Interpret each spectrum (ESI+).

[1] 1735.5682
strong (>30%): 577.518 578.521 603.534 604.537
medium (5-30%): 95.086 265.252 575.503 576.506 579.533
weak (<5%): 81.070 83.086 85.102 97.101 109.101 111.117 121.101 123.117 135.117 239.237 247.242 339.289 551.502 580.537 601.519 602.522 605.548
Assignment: Ion formula C110H208NO12+; adduct and structure open. This ion alone may not settle the call. Some main peaks are unassigned, so the spectrum may be mixed. It comes off at 1018 s. Collision energy 25.

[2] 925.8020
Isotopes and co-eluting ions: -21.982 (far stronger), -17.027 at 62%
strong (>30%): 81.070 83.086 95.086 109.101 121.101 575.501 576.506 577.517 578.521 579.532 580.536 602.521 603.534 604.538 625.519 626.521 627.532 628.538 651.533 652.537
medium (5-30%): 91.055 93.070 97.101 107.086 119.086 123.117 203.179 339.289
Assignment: Ion formula C59H106NO6+; adduct and structure open. What was isolated is the M+1 isotope of that ion. (p = 0.96). It comes off at 1019 s. Collision energy 25.

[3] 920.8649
strong (>30%): 88.112 575.502
medium (5-30%): 79.055 [C6H7+] 81.070 [C6H9+] 83.086 [C6H11+] 91.055 [C7H7+] 93.070 [C7H9+] 95.086 [C7H11+] 107.086 [C8H11+] 109.101 [C8H13+] 119.086 [C9H11+] 121.101 [C9H13+] 123.117 [C9H15+] 131.086 [C10H11+] 133.101 [C10H13+] 135.117 [C10H15+] 263.236 313.274 [C19H37O3+] 337.273 577.519 [C37H69O4+] 599.503 623.502 647.502
weak (<5%): 161.132 [C12H17+] 239.237 [C16H31O+] 293.225 311.234 601.517
Assignment: Ion formula probably C58H114NO6+. This scan alone may not settle the call. (p = 0.84) The spectrum may be mixed. It comes off at 1019 s. Collision energy 25.

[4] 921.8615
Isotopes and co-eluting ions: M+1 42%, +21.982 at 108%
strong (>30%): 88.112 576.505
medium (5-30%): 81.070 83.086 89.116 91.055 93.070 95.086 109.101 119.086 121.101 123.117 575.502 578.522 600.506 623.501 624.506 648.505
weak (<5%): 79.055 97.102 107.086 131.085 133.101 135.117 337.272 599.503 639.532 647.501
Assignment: Ion formula probably C58H114NO6+. What was isolated is the M+1 isotope of that ion. (p = 0.84). It comes off at 1019 s. Collision energy 25.

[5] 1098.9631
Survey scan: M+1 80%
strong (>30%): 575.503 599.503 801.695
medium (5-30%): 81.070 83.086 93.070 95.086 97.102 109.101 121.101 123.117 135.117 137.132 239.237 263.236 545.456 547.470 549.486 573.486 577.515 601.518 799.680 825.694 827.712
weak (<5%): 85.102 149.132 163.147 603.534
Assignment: Small ions: 137.132 C10H17+, 135.117 C10H15+, 123.117 C9H15+, 121.101 C9H13+, 109.101 C8H13+, 97.102 C7H13+, 95.086 C7H11+, 93.070 C7H9+, 83.086 C6H11+, 81.070 C6H9+. Formula: undetermined. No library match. It comes off at 1020 s. Collision energy 25.

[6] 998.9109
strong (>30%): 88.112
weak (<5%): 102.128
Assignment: Ion formula probably C64H120NO6+. This scan alone may not settle the call. (p = 0.70). It comes off at 1020 s. Collision energy 25.

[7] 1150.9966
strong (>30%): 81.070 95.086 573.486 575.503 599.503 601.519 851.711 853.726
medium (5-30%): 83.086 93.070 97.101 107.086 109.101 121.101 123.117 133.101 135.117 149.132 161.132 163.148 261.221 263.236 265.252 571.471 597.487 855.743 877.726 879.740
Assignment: Small ions: 163.148 C12H19+, 161.132 C12H17+, 149.132 C11H17+, 135.117 C10H15+, 133.101 C10H13+, 123.117 C9H15+, 121.101 C9H13+, 109.101 C8H13+, 107.086 C8H11+, 97.101 C7H13+, 95.086 C7H11+, 93.070 C7H9+, 83.086 C6H11+, 81.070 C6H9+. Formula: undetermined. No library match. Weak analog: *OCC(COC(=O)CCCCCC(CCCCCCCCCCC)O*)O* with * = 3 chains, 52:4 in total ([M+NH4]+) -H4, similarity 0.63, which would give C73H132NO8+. It comes off at 1021 s. Collision energy 25.

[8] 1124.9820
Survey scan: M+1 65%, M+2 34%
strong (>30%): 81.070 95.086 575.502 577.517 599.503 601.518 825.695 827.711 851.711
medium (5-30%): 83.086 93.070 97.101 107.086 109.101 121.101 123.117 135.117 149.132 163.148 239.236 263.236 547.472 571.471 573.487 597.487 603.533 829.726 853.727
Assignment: Small ions: 149.132 C11H17+, 135.117 C10H15+, 123.117 C9H15+, 121.101 C9H13+, 109.101 C8H13+, 107.086 C8H11+, 97.101 C7H13+, 95.086 C7H11+, 93.070 C7H9+, 83.086 C6H11+, 81.070 C6H9+. Formula: undetermined. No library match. It comes off at 1022 s. Collision energy 25.

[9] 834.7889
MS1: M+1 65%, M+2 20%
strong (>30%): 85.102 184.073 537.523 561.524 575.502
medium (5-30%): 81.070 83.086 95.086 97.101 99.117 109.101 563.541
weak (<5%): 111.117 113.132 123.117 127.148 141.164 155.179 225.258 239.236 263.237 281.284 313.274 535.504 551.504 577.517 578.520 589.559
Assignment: Small ions: 109.101 C8H13+, 99.117 C7H15+, 97.101 C7H13+, 95.086 C7H11+, 85.102 C6H13+, 83.086 C6H11+, 81.070 C6H9+. Formula: undetermined. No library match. It comes off at 1023 s. Collision energy 25.

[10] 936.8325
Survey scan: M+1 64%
strong (>30%): 85.102 [C6H13+] 102.128 591.571 [C39H75O3+] 653.549 [C43H73O4+] 679.565 [C45H75O4+]
medium (5-30%): 79.055 [C6H7+] 81.070 [C6H9+] 83.086 [C6H11+] 88.112 91.055 [C7H7+] 93.070 [C7H9+] 95.086 [C7H11+] 97.101 [C7H13+] 103.131 105.070 [C8H9+] 107.086 [C8H11+] 109.101 [C8H13+] 111.117 [C8H15+] 119.086 [C9H11+] 121.101 [C9H13+] 131.085 [C10H11+] 133.101 [C10H13+] 135.117 [C10H15+] 203.179 [C15H23+] 589.556 [C39H73O3+] 615.573 [C41H75O3+] 639.570 [C43H75O3+] 651.533
Assignment: Ion formula C61H110NO5+; adduct and structure open. Class: Glycerolipids. This scan alone may not settle the call. (p = 0.91). It comes off at 1023 s. Collision energy 25.

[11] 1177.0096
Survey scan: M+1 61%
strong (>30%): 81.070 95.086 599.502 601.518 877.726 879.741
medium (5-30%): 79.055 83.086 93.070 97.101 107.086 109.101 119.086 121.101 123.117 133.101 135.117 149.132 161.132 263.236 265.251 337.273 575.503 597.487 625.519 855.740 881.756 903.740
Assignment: Small ions: 161.132 C12H17+, 149.132 C11H17+, 135.117 C10H15+, 133.101 C10H13+, 123.117 C9H15+, 121.101 C9H13+, 119.086 C9H11+, 109.101 C8H13+, 107.086 C8H11+, 97.101 C7H13+, 95.086 C7H11+, 93.070 C7H9+, 83.086 C6H11+, 81.070 C6H9+, 79.055 C6H7+. Formula: undetermined. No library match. It comes off at 1024 s. Collision energy 25.

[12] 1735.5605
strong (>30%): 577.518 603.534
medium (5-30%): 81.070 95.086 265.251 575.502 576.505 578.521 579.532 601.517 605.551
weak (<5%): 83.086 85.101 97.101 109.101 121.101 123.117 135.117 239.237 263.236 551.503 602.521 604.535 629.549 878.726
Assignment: Ion formula C110H208NO12+; adduct and structure open. This ion alone may not settle the call. Some main peaks are unassigned, so the spectrum may be mixed. It comes off at 1025 s. Collision energy 25.

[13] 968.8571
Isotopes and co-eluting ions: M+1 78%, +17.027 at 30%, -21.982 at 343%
strong (>30%): 81.070 [C6H9+] 88.112 95.086 [C7H11+] 109.101 [C8H13+] 121.101 [C9H13+] 591.534 [C38H71O4+] 599.501 619.565 [C40H75O4+] 653.549 669.581 [C44H77O4+] 671.597 [C44H79O4+] 681.581 [C45H77O4+]
medium (5-30%): 83.086 [C6H11+] 93.070 [C7H9+] 97.102 [C7H13+] 107.086 [C8H11+] 123.117 [C9H15+] 131.085 [C10H11+] 133.101 [C10H13+] 135.117 [C10H15+] 265.251 343.299 [C24H39O+] 617.550 [C40H73O4+] 622.586 623.492 645.581 [C42H77O4+] 655.564 695.600 [C46H79O4+]
Assignment: Ion formula probably C62H114NO6+. This scan alone may not settle the call. (p = 0.86). It comes off at 1026 s. Collision energy 25.

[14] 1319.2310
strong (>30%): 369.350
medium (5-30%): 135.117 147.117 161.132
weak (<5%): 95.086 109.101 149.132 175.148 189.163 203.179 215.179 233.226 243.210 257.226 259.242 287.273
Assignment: Ion formula C90H160NO4+; adduct and structure open. This ion alone may not settle the call. It comes off at 1026 s. Collision energy 25.

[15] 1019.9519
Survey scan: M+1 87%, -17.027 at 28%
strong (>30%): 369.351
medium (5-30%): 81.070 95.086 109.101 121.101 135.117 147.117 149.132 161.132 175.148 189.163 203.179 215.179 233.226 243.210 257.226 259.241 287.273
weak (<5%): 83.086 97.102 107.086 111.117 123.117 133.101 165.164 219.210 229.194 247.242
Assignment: Small ions: 161.132 C12H17+, 149.132 C11H17+, 147.117 C11H15+, 135.117 C10H15+, 121.101 C9H13+, 109.101 C8H13+, 95.086 C7H11+, 81.070 C6H9+. Formula: undetermined. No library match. It comes off at 1026 s. Collision energy 25.

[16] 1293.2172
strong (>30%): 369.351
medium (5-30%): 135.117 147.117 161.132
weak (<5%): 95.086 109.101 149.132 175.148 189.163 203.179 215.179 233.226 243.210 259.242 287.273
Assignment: Small ions: 161.132 C12H17+, 147.117 C11H15+, 135.117 C10H15+. Formula: undetermined. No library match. It comes off at 1027 s. Collision energy 25.

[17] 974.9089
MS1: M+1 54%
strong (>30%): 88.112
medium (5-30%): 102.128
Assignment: Ion formula probably C62H120NO6+. Class: Glycerolipids. (p = 0.86). It comes off at 1027 s. Collision energy 25.

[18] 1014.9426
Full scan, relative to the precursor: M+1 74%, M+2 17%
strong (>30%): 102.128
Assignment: Ion formula C65H124NO6+; adduct and structure open. Class: Glycerolipids. (p = 0.91). It comes off at 1028 s. Collision energy 25.

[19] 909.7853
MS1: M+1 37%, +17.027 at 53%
strong (>30%): 909.786 [precursor]
medium (5-30%): 605.549 [C37H74NaO4+] 627.532 [C39H72NaO4+]
weak (<5%): 81.070 [C6H9+] 83.086 [C6H11+] 85.101 [C6H13+] 95.086 [C7H11+] 97.102 [C7H13+] 101.084 101.093 109.101 [C8H13+] 135.117 [C10H15+] 265.252 [C16H34NaO+] 577.518 580.531 581.532 [C40H69O2+] 599.500 [C37H68NaO4+] 603.534 606.546 607.553 608.556 609.562 610.566 625.516 [C39H70NaO4+] 631.567 634.577 635.579 653.548 [C41H74NaO4+]
Assignment: Likely formula C57H106O6 ([M+Na]+, ion C57H106NaO6+). Class: Glycerolipids. (p = 0.88). It comes off at 1028 s. Collision energy 25.

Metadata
Organism: Mus musculus
Mass spectrometer: Thermo Q Exactive Plus Orbitrap
Study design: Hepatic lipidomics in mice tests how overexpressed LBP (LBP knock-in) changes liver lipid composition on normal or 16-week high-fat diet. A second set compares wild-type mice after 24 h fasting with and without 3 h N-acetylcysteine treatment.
Run details: treatment: 24 h fasting, no NAC; material: liver; method: positive mode, reversed phase C18; genotype: wild type; chromatography: Reversed phase; ACQUITY UPLC CSH C18 (100 x 2.1mm,1.7um)
Project: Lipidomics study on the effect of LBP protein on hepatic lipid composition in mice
